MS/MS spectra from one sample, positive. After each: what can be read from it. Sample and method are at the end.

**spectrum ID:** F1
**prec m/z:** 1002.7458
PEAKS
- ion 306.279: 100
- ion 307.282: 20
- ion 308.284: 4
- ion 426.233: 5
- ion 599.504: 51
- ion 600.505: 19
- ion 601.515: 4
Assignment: Ion C59H105NO9P+, likely [M+H]+ of C59H104NO9P; structure open. Likely class: Glycerophospholipids. Retention time: 585 s.
Fragment ions: 306.279 C20H36NO+; 599.504 C39H67O4+
Possible structures for C59H104NO9P [M+H]+ (probability): CCCCCC=CCC=CCCCCCCCC(=O)NCCOP(=O)(O)OCC(COC(=O)CCCCCCCC=CCC=CCCCCC)OC(=O)CCCCCCCC=CCC=CCCCCC: 0.30; CCCC=CCC=CCCCCCCCC(=O)OCC(COP(=O)(O)OCCNC(=O)CCCCCCCC=CCC=CCCCCC)OC(=O)CCCCCCCCCC=CCC=CCCCCC: 0.06; not listed: 0.64

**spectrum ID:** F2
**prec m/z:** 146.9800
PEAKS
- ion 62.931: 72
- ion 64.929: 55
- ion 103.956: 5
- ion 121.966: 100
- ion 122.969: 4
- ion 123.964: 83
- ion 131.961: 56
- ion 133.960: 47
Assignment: Likely inorganic or metal-containing ion. Retention time: 622 s.

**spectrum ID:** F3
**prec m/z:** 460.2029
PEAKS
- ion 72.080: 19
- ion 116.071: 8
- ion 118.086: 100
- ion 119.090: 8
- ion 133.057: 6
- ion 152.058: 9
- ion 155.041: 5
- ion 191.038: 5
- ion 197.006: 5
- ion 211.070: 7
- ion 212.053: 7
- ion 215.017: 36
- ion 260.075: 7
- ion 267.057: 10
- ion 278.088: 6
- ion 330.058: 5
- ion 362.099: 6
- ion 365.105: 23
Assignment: By mass alone: 118.086 C5H12NO2+, 116.071 C5H10NO2+, 72.080 C4H10N+. No formula scored well. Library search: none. Retention time: 19 s.

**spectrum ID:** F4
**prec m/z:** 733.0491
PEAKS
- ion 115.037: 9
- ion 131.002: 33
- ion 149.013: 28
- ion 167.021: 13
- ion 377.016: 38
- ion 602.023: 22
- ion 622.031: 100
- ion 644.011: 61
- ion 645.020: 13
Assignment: Tentative formulas, best first: C17H27N4O24P2+ (score 0.30, explains 100%). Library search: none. Retention time: 173 s.

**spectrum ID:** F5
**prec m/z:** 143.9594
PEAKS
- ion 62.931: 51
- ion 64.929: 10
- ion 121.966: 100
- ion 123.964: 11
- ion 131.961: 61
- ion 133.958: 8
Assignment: Likely inorganic or metal-containing ion. Retention time: 661 s.

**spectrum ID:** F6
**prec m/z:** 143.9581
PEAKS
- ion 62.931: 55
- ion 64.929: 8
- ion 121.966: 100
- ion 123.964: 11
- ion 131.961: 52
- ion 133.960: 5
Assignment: Likely inorganic or metal-containing ion. Retention time: 656 s.

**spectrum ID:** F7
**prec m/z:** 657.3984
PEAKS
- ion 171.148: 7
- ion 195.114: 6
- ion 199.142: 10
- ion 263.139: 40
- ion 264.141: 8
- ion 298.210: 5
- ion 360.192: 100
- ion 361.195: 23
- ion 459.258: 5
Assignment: Likely CC(C)C(N)C(=O)NC(C(=O)NC(C(=O)N1CCCC1C(=O)N1CCCC1C(=O)NC(Cc1ccccc1)C(=O)O)C(C)C)C(C)C or a close isomer (C34H52N6O7, [M+H]+). Likely class: Polypeptides. Retention time: 261 s.
Fragment ions: 171.148 C9H19N2O+; 263.139 C14H19N2O3+; 298.210 C10H28N5O5+; 360.192 C19H26N3O4+
Possible structures for C34H52N6O7 [M+H]+ (probability): CC(C)C(N)C(=O)NC(C(=O)NC(C(=O)N1CCCC1C(=O)N1CCCC1C(=O)NC(Cc1ccccc1)C(=O)O)C(C)C)C(C)C: 0.72; not listed: 0.28

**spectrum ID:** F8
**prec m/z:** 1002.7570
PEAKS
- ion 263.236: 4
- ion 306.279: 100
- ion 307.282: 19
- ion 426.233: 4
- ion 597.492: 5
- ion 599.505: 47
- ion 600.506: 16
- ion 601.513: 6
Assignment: Ion C59H105NO9P+, likely [M+H]+ of C59H104NO9P; structure open. Likely class: Glycerophospholipids. Retention time: 584 s.
Fragment ions: 263.236 C18H31O+; 306.279 C20H36NO+; 599.505 C39H67O4+
Possible structures for C59H104NO9P [M+H]+ (probability): CCCCCC=CCC=CCCCCCCCC(=O)NCCOP(=O)(O)OCC(COC(=O)CCCCCCCC=CCC=CCCCCC)OC(=O)CCCCCCCC=CCC=CCCCCC: 0.30; CCCC=CCC=CCCCCCCCC(=O)OCC(COP(=O)(O)OCCNC(=O)CCCCCCCC=CCC=CCCCCC)OC(=O)CCCCCCCCCC=CCC=CCCCCC: 0.06; not listed: 0.64

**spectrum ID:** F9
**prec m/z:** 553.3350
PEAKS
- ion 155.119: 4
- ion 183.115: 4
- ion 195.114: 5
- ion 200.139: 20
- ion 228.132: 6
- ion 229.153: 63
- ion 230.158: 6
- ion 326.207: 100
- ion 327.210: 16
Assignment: [M+H]+ of C26H44N6O7; a weak lead is CCC(C)C(NC(=O)C(N)CC(N)=O)C(=O)N1CCCC1C(=O)N1CCCC1C(=O)NC(CC(C)C)C(=O)O or something close to it. Likely class: Polypeptides. Retention time: 234 s.
Fragment ions: 195.114 C10H15N2O2+; 200.139 C9H18N3O2+; 326.207 C16H28N3O4+
Possible structures for C26H44N6O7 [M+H]+ (probability): CCC(C)C(NC(=O)C(N)CC(N)=O)C(=O)N1CCCC1C(=O)N1CCCC1C(=O)NC(CC(C)C)C(=O)O: 0.30; CCC(C)C(NC(=O)C1CCCN1C(=O)C1CCCN1C(=O)C(NC(=O)C(N)CC(N)=O)C(C)CC)C(=O)O (in silico): 0.10; not listed: 0.60

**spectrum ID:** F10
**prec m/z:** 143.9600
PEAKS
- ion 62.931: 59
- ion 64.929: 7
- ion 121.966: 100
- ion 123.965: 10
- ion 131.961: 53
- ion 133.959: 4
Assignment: Likely inorganic or metal-containing ion. Retention time: 662 s.

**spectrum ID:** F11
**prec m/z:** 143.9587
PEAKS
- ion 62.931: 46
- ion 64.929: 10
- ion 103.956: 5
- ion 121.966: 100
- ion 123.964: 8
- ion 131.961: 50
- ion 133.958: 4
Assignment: Likely inorganic or metal-containing ion. Retention time: 641 s.

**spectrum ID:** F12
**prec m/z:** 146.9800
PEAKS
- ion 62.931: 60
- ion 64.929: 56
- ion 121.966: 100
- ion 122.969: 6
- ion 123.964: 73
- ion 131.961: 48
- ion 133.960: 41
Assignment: Likely inorganic or metal-containing ion. Retention time: 654 s.

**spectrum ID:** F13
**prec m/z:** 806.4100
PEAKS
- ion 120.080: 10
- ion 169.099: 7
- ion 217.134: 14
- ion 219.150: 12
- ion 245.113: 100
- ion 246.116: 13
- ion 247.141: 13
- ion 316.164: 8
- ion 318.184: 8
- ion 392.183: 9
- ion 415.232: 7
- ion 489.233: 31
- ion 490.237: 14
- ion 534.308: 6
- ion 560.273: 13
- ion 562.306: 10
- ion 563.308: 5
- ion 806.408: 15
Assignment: [M+H]+ of C41H55N7O10; a weak lead is CC(NC(=O)C(NC(=O)C(N)Cc1ccccc1)C(C)C)C(=O)N1CCCC1C(=O)NC(Cc1ccccc1)C(=O)N1CCCC1C(=O)NC(CCC(=O)O)C(=O)O or something close to it. Likely class: Carboxylic acids and derivatives. Retention time: 254 s.
Fragment ions: 120.080 C8H10N+; 217.134 C13H17N2O+; 219.150 C13H19N2O+; 806.408 C41H56N7O10+ precursor
Possible structures for C41H55N7O10 [M+H]+ (probability): CC(NC(=O)C(NC(=O)C(N)Cc1ccccc1)C(C)C)C(=O)N1CCCC1C(=O)NC(Cc1ccccc1)C(=O)N1CCCC1C(=O)NC(CCC(=O)O)C(=O)O: 0.60; not listed: 0.40

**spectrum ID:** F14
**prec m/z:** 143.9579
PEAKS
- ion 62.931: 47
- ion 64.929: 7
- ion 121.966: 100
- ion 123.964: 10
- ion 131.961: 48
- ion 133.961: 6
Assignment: Likely inorganic or metal-containing ion. Retention time: 640 s.

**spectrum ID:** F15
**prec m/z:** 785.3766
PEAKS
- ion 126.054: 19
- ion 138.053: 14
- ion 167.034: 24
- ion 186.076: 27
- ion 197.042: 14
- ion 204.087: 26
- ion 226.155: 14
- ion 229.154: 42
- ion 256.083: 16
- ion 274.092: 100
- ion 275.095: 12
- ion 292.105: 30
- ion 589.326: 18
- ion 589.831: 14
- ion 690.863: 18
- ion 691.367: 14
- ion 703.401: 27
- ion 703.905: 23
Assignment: No formula scored well. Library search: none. Retention time: 219 s.

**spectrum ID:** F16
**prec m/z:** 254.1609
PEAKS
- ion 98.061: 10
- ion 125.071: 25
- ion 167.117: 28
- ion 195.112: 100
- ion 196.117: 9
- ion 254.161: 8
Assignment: [M+H]+ of C11H19N5O2; a weak lead is Verpacamide A, NC(N)=NCCCC1NC(=O)C2CCCN2C1=O or something close to it. Likely class: Carboxylic acids and derivatives. Retention time: 27 s.
Fragment ions: 125.071 C6H9N2O+; 167.117 C9H15N2O+ loss of C2H5N3O; 195.112 C10H15N2O2+ loss of CH5N3; 254.161 C11H20N5O2+ precursor
Possible structures for C11H19N5O2 [M+H]+ (probability): Verpacamide A, NC(N)=NCCCC1NC(=O)C2CCCN2C1=O: 0.68; not listed: 0.32

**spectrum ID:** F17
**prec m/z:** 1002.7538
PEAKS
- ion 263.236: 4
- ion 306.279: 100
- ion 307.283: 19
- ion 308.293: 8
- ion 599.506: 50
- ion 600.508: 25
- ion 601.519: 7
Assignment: Ion C59H105NO9P+, likely [M+H]+ of C59H104NO9P; structure open. Likely class: Glycerophospholipids. Retention time: 567 s.
Fragment ions: 263.236 C18H31O+; 306.279 C20H36NO+; 600.508 C35H71NO4P+; 601.519 C39H69O4+
Possible structures for C59H104NO9P [M+H]+ (probability): CCCCCC=CCC=CCCCCCCCC(=O)NCCOP(=O)(O)OCC(COC(=O)CCCCCCCC=CCC=CCCCCC)OC(=O)CCCCCCCC=CCC=CCCCCC: 0.30; CCCC=CCC=CCCCCCCCC(=O)OCC(COP(=O)(O)OCCNC(=O)CCCCCCCC=CCC=CCCCCC)OC(=O)CCCCCCCCCC=CCC=CCCCCC: 0.06; not listed: 0.64

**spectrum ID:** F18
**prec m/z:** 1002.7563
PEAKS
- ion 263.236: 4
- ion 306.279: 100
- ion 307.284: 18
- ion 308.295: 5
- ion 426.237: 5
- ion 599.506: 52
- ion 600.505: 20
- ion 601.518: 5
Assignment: Ion C59H105NO9P+, likely [M+H]+ of C59H104NO9P; structure open. Likely class: Glycerophospholipids. Retention time: 571 s.
Fragment ions: 263.236 C18H31O+; 306.279 C20H36NO+; 308.295 C20H38NO+; 601.518 C39H69O4+
Possible structures for C59H104NO9P [M+H]+ (probability): CCCCCC=CCC=CCCCCCCCC(=O)NCCOP(=O)(O)OCC(COC(=O)CCCCCCCC=CCC=CCCCCC)OC(=O)CCCCCCCC=CCC=CCCCCC: 0.30; CCCC=CCC=CCCCCCCCC(=O)OCC(COP(=O)(O)OCCNC(=O)CCCCCCCC=CCC=CCCCCC)OC(=O)CCCCCCCCCC=CCC=CCCCCC: 0.06; not listed: 0.64

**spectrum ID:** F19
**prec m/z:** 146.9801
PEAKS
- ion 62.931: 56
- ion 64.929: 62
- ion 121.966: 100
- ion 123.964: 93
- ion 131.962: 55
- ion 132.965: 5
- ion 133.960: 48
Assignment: Likely inorganic or metal-containing ion. Retention time: 528 s.

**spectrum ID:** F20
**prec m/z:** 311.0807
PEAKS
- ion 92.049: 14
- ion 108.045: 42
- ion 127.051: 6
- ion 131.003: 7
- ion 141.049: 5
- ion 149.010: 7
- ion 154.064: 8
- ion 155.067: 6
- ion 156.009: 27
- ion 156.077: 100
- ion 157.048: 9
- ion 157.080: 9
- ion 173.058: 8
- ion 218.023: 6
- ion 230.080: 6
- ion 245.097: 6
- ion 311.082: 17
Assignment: [M+H]+ of C12H14N4O4S, probably Sulfadimethoxine, COc1cc(NS(=O)(=O)c2ccc(N)cc2)nc(OC)n1. Likely class: Benzene and substituted derivatives. Retention time: 264 s.
Fragment ions: 92.049 C6H6N+ (piece *c1ccc(N)cc1); 108.045 C6H6NO+; 127.051 C5H7N2O2+; 141.049 C6H9N2S+; 156.009 C4H4N4OS+•; 156.077 C6H10N3O2+ (piece *Nc1cc(OC)nc(OC)n1); 218.023 C6H8N3O4S+ (piece *S(=O)(=O)Nc1cc(OC)nc(OC)n1); 311.082 C12H15N4O4S+ precursor
Possible structures for C12H14N4O4S [M+H]+ (probability): Sulfadimethoxine, COc1cc(NS(=O)(=O)c2ccc(N)cc2)nc(OC)n1: 0.78; sulphamoprine, COc1cc(OC)nc(NS(=O)(=O)c2ccc(N)cc2)n1: 0.09; Sulfadoxine, COc1ncnc(NS(=O)(=O)c2ccc(N)cc2)c1OC: 0.05; not listed: 0.08

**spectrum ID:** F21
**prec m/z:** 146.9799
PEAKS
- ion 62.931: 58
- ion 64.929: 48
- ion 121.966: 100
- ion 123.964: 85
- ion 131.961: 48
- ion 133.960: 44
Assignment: Likely inorganic or metal-containing ion. Retention time: 561 s.

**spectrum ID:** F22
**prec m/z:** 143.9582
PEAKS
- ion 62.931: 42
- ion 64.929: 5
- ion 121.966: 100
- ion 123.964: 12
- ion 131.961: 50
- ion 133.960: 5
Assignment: Likely inorganic or metal-containing ion. Retention time: 665 s.

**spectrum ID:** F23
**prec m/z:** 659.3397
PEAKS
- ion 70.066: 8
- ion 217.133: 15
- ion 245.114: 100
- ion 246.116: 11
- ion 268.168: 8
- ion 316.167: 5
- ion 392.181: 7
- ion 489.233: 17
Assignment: Likely CC(NC(=O)C(N)C(C)C)C(=O)N1CCCC1C(=O)NC(Cc1ccccc1)C(=O)N1CCCC1C(=O)NC(CCC(=O)O)C(=O)O or a close isomer (C32H46N6O9, [M+H]+). Likely class: Carboxylic acids and derivatives. Retention time: 225 s.
Fragment ions: 70.066 C4H8N+; 217.133 C13H17N2O+; 392.181 C19H26N3O6+
Possible structures for C32H46N6O9 [M+H]+ (probability): CC(NC(=O)C(N)C(C)C)C(=O)N1CCCC1C(=O)NC(Cc1ccccc1)C(=O)N1CCCC1C(=O)NC(CCC(=O)O)C(=O)O: 0.79; not listed: 0.21

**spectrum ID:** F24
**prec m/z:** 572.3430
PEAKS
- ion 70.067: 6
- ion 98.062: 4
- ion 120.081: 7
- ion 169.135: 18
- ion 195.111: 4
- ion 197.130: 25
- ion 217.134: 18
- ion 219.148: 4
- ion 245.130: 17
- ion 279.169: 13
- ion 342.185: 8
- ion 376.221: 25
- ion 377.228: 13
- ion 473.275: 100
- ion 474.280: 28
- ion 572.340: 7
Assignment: [M+H]+ of C30H45N5O6; a weak lead is CC(C)CC(NC(=O)C(Cc1ccccc1)NC(=O)C1CCCN1C(=O)C1CCCN1C(=O)C(N)C(C)C)C(=O)O or something close to it. Likely class: Polypeptides. Retention time: 261 s.
Fragment ions: 120.081 C8H10N+; 217.134 C13H17N2O+; 219.148 C13H19N2O+; 376.221 C20H30N3O4+; 473.275 C25H37N4O5+ loss of C5H9NO; 572.340 C30H46N5O6+ precursor
Possible structures for C30H45N5O6 [M+H]+ (probability): CC(C)CC(NC(=O)C(Cc1ccccc1)NC(=O)C1CCCN1C(=O)C1CCCN1C(=O)C(N)C(C)C)C(=O)O: 0.54; CCC(C)C(NC(=O)C(Cc1ccccc1)NC(=O)C1CCCN1C(=O)C1CCCN1C(=O)C(N)C(C)C)C(=O)O (in silico): 0.05; not listed: 0.41

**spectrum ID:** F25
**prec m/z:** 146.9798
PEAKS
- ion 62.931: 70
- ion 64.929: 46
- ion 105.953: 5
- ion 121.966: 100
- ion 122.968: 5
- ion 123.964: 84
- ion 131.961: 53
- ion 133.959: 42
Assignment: Likely inorganic or metal-containing ion. Retention time: 592 s.

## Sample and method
Source given for the study: food metagenome
MS platform: maXis
Preparation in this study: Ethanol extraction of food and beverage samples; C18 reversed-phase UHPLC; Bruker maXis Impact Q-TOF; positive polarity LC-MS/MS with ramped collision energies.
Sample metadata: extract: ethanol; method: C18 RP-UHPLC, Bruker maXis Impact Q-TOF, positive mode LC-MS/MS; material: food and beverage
Data set: Global Foodomics dataset 3500
